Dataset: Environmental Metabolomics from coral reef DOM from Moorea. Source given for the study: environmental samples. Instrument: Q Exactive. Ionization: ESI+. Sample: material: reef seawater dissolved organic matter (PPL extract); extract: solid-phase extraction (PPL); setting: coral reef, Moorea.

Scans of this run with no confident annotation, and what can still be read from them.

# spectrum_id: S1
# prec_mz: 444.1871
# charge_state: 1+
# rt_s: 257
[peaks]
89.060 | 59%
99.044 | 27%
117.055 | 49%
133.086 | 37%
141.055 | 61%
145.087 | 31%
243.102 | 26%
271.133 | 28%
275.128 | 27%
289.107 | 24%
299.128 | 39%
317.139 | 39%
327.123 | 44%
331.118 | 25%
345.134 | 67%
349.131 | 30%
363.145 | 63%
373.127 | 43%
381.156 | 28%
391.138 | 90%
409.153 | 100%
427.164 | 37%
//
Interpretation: Likely formula C20H26O10 ([M+NH4]+, ion C20H30NO10+). This scan alone may not settle the call.
Peak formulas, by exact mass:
  89.060 C4H9O2+
  99.044 C5H7O2+
  117.055 C5H9O3+
  133.086 C6H13O3+
  141.055 C7H9O3+
  145.087 C7H13O3+
  243.102 C15H15O3+
  271.133 C17H19O3+
  275.128 C16H19O4+
  299.128 C18H19O4+
  317.139 C18H21O5+
  327.123 C19H19O5+
  331.118 C18H19O6+
  345.134 C19H21O6+
  363.145 C19H23O7+
  381.156 C19H25O8+
  391.138 C20H23O8+

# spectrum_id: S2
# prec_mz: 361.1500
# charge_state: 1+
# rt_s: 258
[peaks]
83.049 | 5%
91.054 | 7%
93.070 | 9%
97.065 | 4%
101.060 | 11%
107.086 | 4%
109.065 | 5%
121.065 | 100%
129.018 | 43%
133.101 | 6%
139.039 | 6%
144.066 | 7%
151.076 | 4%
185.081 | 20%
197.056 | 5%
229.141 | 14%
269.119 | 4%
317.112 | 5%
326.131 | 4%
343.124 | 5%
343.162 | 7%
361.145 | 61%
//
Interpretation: By mass alone: 144.066 C6H10NO3+, 139.039 C7H7O3+, 133.101 C10H13+, 129.018 C5H5O4+, 121.065 C8H9O+, 101.060 C5H9O2+, 93.070 C7H9+, 91.054 C7H7+.

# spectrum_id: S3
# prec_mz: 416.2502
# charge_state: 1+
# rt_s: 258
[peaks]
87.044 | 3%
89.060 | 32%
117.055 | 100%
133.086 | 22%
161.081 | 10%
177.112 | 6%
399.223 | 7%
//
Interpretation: [M+NH4]+ of C17H34O10; a weak lead is COC(=O)COCCOCCOCCOCCOCCOCCOCCO or something close to it.
Chance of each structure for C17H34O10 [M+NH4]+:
  COC(=O)COCCOCCOCCOCCOCCOCCOCCO: 0.38
  something else: 0.62
Peak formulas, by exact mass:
  89.060 C4H9O2+
  117.055 C5H9O3+
  133.086 C6H13O3+
  161.081 C7H13O4+
  177.112 C8H17O4+
  399.223 C17H35O10+

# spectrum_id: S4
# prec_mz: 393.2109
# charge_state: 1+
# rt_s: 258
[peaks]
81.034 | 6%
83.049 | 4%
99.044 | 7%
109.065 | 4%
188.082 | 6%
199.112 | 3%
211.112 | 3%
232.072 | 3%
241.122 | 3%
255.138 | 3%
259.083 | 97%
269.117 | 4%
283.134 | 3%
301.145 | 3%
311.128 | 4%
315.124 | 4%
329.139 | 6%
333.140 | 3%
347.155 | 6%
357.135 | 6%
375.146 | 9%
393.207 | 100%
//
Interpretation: By mass alone: 99.044 C5H7O2+, 81.034 C5H5O+.

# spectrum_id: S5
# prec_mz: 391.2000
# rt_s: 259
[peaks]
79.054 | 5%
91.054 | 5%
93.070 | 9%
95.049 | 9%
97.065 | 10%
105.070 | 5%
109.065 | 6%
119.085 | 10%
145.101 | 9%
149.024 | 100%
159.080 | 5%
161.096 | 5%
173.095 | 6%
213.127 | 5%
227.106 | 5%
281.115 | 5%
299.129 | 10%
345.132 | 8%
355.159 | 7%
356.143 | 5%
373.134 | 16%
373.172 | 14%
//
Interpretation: By mass alone: 145.101 C11H13+, 119.085 C9H11+, 109.065 C7H9O+, 105.070 C8H9+, 95.049 C6H7O+, 93.070 C7H9+, 91.054 C7H7+, 79.054 C6H7+.

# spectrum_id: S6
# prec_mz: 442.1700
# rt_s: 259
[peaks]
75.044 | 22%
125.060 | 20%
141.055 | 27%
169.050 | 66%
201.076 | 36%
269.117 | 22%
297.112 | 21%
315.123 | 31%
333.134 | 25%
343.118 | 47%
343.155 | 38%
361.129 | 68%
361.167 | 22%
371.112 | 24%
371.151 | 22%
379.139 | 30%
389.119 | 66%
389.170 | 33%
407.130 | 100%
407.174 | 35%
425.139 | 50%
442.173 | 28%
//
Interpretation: Ion formula probably C20H28NO10+.
Peak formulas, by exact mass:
  75.044 C3H7O2+
  125.060 C7H9O2+
  141.055 C7H9O3+
  169.050 C8H9O4+
  201.076 C9H13O5+
  269.117 C17H17O3+
  297.112 C18H17O4+
  315.123 C18H19O5+
  333.134 C18H21O6+
  343.118 C19H19O6+
  361.129 C19H21O7+
  371.112 C20H19O7+
  379.139 C19H23O8+
  389.170 C17H27NO9+•
  442.173 precursor

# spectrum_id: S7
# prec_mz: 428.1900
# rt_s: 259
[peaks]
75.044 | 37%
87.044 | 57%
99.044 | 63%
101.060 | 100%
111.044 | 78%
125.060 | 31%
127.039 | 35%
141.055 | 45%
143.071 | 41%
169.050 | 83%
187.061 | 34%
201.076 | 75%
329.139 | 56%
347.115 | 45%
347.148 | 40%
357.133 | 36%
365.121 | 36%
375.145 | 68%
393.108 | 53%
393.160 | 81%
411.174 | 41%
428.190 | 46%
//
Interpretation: Ion formula probably C20H30NO9+. This scan alone may not settle the call.
Peak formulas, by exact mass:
  75.044 C3H7O2+
  87.044 C4H7O2+
  99.044 C5H7O2+
  101.060 C5H9O2+
  111.044 C6H7O2+
  125.060 C7H9O2+
  127.039 C6H7O3+
  141.055 C7H9O3+
  143.071 C7H11O3+
  169.050 C8H9O4+
  187.061 C8H11O5+
  201.076 C9H13O5+
  329.139 C19H21O5+
  357.133 C20H21O6+
  375.145 C20H23O7+
  428.190 precursor

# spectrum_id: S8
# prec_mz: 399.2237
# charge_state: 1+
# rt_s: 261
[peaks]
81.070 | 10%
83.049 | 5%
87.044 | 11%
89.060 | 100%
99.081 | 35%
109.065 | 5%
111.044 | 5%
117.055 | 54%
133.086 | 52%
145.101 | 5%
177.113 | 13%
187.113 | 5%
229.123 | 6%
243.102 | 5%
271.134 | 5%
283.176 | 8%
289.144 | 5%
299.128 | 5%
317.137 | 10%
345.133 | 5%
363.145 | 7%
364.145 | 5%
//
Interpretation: Ion formula probably C17H35O10+. Another ion of the same compound would help confirm this.
Peak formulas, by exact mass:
  81.070 C6H9+
  83.049 C5H7O+
  87.044 C4H7O2+
  89.060 C4H9O2+
  99.081 C6H11O+
  109.065 C7H9O+
  111.044 C6H7O2+
  117.055 C5H9O3+
  133.086 C6H13O3+
  145.101 C11H13+
  177.113 C8H17O4+
  187.113 C13H15O+
  283.176 C12H27O7+

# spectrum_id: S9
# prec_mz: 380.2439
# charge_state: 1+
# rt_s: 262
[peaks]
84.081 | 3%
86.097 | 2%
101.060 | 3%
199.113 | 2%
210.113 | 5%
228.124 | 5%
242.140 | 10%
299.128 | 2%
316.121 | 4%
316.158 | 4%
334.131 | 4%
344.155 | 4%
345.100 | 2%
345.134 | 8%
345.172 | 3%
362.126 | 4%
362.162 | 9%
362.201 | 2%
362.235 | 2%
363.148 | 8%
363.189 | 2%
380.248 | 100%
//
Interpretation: By mass alone: 101.060 C5H9O2+, 86.097 C5H12N+, 84.081 C5H10N+. Often a marker: 86.097 (leucine or isoleucine immonium), 84.081 (lysine or pipecolate immonium); isomers are possible.

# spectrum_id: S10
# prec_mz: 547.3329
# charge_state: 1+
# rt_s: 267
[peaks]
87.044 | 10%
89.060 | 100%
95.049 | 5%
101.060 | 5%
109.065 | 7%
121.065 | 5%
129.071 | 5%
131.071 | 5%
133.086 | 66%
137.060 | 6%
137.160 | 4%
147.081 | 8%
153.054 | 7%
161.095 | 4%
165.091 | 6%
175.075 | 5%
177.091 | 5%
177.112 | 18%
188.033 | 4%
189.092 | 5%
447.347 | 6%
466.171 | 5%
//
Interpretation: Likely dodecaethylene glycol, OCCOCCOCCOCCOCCOCCOCCOCCOCCOCCOCCOCCO (C24H50O13, [M+H]+).
Chance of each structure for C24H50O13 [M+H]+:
  dodecaethylene glycol, OCCOCCOCCOCCOCCOCCOCCOCCOCCOCCOCCOCCO: 0.80
  something else: 0.20
Peak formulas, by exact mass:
  87.044 C4H7O2+
  89.060 C4H9O2+
  95.049 C6H7O+
  101.060 C5H9O2+
  109.065 C7H9O+
  121.065 C8H9O+
  129.071 C10H9+
  131.071 C6H11O3+
  133.086 C6H13O3+
  137.060 C8H9O2+
  147.081 C10H11O+
  153.054 C8H9O3+
  165.091 C10H13O2+
  175.075 C11H11O2+
  177.091 C11H13O2+
  177.112 C8H17O4+
  189.092 C12H13O2+

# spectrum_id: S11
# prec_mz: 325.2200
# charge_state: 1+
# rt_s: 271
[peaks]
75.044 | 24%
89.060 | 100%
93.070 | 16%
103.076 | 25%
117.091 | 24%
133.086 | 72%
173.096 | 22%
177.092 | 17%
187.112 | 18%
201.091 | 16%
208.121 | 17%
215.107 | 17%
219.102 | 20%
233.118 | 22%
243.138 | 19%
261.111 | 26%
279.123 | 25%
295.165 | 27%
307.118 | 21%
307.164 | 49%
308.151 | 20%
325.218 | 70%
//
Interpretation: By mass alone: 117.091 C6H13O2+, 103.076 C5H11O2+, 93.070 C7H9+, 89.060 C4H9O2+, 75.044 C3H7O2+. Often a marker: 89.060 (polyethylene glycol unit); isomers are possible.

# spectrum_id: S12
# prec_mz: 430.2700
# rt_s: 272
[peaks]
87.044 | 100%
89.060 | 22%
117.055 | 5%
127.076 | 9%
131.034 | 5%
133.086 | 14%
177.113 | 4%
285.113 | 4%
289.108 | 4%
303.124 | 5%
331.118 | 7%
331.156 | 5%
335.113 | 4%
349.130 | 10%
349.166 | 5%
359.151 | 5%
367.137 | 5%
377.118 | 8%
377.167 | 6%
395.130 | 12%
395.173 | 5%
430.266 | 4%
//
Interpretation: By mass alone: 133.086 C6H13O3+, 127.076 C7H11O2+, 89.060 C4H9O2+, 87.044 C4H7O2+. Often a marker: 89.060 (polyethylene glycol unit); isomers are possible.

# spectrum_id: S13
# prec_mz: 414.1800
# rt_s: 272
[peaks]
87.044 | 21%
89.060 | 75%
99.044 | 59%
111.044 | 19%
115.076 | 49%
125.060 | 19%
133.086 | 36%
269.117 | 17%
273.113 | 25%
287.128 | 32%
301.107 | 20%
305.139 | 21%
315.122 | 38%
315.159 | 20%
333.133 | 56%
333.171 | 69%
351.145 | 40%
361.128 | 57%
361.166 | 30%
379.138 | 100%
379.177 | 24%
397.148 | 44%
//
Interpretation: Reads as metal adduct ion.

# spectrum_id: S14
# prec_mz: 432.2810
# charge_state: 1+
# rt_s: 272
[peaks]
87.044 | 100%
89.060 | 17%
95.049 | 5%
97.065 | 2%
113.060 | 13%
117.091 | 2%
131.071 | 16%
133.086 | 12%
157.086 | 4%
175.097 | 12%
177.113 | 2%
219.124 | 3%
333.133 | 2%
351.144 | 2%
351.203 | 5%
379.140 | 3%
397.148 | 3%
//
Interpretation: Likely Nonaethylene glycol, OCCOCCOCCOCCOCCOCCOCCOCCOCCO (C18H38O10, [M+NH4]+).
Chance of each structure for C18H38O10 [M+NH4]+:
  Nonaethylene glycol, OCCOCCOCCOCCOCCOCCOCCOCCOCCO: 0.79
  something else: 0.21
Peak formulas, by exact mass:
  87.044 C4H7O2+
  89.060 C4H9O2+
  95.049 C6H7O+
  113.060 C6H9O2+
  131.071 C6H11O3+
  133.086 C6H13O3+
  157.086 C8H13O3+
  175.097 C8H15O4+

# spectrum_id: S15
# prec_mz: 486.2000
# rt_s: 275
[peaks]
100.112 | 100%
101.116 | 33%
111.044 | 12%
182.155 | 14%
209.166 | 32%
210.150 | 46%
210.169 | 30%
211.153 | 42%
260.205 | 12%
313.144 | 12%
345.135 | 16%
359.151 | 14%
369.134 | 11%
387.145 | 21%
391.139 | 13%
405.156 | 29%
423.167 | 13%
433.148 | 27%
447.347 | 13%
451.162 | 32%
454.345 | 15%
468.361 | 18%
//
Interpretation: Ion formula probably C22H32NO11+.
Peak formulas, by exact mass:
  111.044 C6H7O2+
  182.155 C11H20NO+
  210.150 C12H20NO2+
  313.144 C19H21O4+
  345.135 C19H21O6+
  359.151 C20H23O6+
  369.134 C21H21O6+
  387.145 C21H23O7+
  391.139 C20H23O8+
  405.156 C21H25O8+
  423.167 C21H27O9+
  433.148 C22H25O9+
  451.162 C22H27O10+
